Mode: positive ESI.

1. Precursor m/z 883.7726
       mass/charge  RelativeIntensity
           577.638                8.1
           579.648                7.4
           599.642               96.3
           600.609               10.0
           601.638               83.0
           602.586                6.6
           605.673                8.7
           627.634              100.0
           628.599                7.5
Ion formula C55H104NaO6+; adduct and structure open. A better scan would help confirm this. Observed at 1736 s.

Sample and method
Acquired on: LTQ Velos ETD
Sample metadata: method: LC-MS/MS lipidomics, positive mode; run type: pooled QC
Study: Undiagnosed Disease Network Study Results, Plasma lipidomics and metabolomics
